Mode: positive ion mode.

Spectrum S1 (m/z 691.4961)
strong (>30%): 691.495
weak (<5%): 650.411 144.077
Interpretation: Ion formula probably C35H72NaO11+. A better scan would help confirm this. It comes off at 9.9 min.

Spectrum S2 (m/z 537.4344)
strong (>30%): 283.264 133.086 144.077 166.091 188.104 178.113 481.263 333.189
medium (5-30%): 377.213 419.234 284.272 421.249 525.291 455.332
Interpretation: Ion formula probably C29H61O8+. A better scan would help confirm this. Some main peaks are unassigned, so the spectrum may be mixed. It comes off at 10.1 min.

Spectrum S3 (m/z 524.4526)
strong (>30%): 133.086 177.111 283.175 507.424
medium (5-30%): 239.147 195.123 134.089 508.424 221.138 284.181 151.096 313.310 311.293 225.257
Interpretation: [M+NH4]+ of C28H58O7; a weak lead is CCCCCCCCCCCCCCCCOCCOCCOCCOCCOCCOCCO or something close to it. Class: Organooxygen compounds. It comes off at 10.5 min.
Candidates for C28H58O7 [M+NH4]+, with the chance of each: CCCCCCCCCCCCCCCCOCCOCCOCCOCCOCCOCCO (41%) | none of these (59%)
Peak assignments: 508.424: C27H58NO7+ loss of CH4 | 507.424: C28H59O7+ loss of NH3 | 283.175: C12H27O7+ | 239.147: C10H23O6+ | 225.257: C16H33+ | 195.123: C8H19O5+ | 151.096: C6H15O4+

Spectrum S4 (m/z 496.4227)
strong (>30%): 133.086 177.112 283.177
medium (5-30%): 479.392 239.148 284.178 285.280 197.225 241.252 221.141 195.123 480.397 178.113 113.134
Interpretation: C26H58NO7+; most likely C26H54O7 as [M+NH4]+. No structure assigned. Class: Organooxygen compounds. A better scan would help confirm this. It comes off at 9.6 min.
Candidates for C26H54O7 [M+NH4]+, with the chance of each: 3,6,9,12,15,18-Hexaoxadotriacontan-1-ol, CCCCCCCCCCCCCCOCCOCCOCCOCCOCCOCCO (42%) | none of these (58%)
Peak assignments: 479.392: C26H55O7+ loss of NH3 | 283.177: C12H27O7+ | 241.252: C16H33O+ | 239.148: C10H23O6+ | 197.225: C14H29+ | 195.123: C8H19O5+ | 113.134: C8H17+

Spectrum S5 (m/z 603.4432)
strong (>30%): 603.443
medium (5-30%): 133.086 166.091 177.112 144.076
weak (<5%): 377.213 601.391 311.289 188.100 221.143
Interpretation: Ion formula probably C31H64NaO9+. A better scan would help confirm this. It comes off at 10.0 min.

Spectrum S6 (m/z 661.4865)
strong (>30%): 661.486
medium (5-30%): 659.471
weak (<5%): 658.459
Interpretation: The ion is C34H70NaO10+. This ion alone may not settle the call. It comes off at 10.4 min.

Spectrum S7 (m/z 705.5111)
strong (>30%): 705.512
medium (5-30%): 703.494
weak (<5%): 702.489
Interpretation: The ion is C36H74NaO11+. This ion alone may not settle the call. It comes off at 10.4 min.

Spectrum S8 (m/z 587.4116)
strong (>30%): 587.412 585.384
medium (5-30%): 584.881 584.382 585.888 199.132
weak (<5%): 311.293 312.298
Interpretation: The ion is C30H60NaO9+. This ion alone may not settle the call. It comes off at 10.0 min.

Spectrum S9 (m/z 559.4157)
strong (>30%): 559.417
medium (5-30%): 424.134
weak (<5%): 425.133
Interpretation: Ion formula probably C29H60NaO8+. A better scan would help confirm this. It comes off at 9.8 min.

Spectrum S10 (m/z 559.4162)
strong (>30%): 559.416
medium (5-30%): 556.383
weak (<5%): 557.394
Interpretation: Ion formula probably C29H60NaO8+. A better scan would help confirm this. It comes off at 9.8 min.

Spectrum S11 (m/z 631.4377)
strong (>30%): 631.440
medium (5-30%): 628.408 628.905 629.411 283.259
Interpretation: The ion is C32H64NaO10+. This ion alone may not settle the call. It comes off at 10.0 min.

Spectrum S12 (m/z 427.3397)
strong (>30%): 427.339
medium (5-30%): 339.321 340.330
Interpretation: The ion is C23H48NaO5+. This ion alone may not settle the call. It comes off at 9.9 min.

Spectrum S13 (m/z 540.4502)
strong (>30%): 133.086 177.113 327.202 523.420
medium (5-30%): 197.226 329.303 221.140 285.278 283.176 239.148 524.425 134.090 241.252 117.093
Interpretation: C28H62NO8+; most likely C28H58O8 as [M+NH4]+. No structure assigned. Class: Organooxygen compounds. A better scan would help confirm this. It comes off at 9.6 min.
Candidates for C28H58O8 [M+NH4]+, with the chance of each: CCCCCCCCCCCCCCOCCOCCOCCOCCOCCOCCOCCO (32%) | none of these (68%)
Peak assignments: 523.420: C28H59O8+ loss of NH3 | 327.202: C14H31O8+ | 285.278: C18H37O2+ | 283.176: C12H27O7+ | 241.252: C16H33O+ | 239.148: C10H23O6+ | 197.226: C14H29+ | 117.093: C6H13O2+

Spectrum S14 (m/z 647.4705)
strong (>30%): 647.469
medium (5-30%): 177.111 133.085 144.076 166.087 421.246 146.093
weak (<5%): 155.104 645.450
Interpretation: C33H68NaO10+; most likely C33H68O10 as [M+Na]+. No structure assigned. A better scan would help confirm this. It comes off at 9.9 min.
Candidates for C33H68O10 [M+Na]+, with the chance of each: CCCCCCCCCCCCCCCOCCOCCOCCOCCOCCOCCOCCOCCOCCO (15%) | CCCCCCCCCCCCOCC(C)OCC(C)OCC(C)OCCOCCOCCOCCOCCOCCO (6%) | CCCCCCCCCCCCCOCCOCCOCCOCCOCCOCCOCCOCCOCCOCC (5%) | none of these (74%)
Peak assignments: 647.469: C33H68NaO10+ precursor | 155.104: C7H16NaO2+

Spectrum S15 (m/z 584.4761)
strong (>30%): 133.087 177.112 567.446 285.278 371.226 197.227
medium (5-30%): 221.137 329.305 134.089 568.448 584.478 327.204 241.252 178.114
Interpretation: [M+NH4]+ of C30H62O9; a weak lead is CCCCCCCCCCCCCCOCCOCCOCCOCCOCCOCCOCCOCCO or something close to it. Class: Organooxygen compounds. It comes off at 9.6 min.
Candidates for C30H62O9 [M+NH4]+, with the chance of each: CCCCCCCCCCCCCCOCCOCCOCCOCCOCCOCCOCCOCCO (52%) | none of these (48%)
Peak assignments: 584.478: C30H66NO9+ precursor | 567.446: C30H63O9+ loss of NH3 | 371.226: C16H35O9+ | 327.204: C14H31O8+ | 285.278: C18H37O2+ | 241.252: C16H33O+ | 221.137: C10H21O5+ | 197.227: C14H29+

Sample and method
Organism listed for the study: Homo sapiens
Acquired on: maXis
Health: no asthma
Material: child mattress dust
Study: Mattress Dust
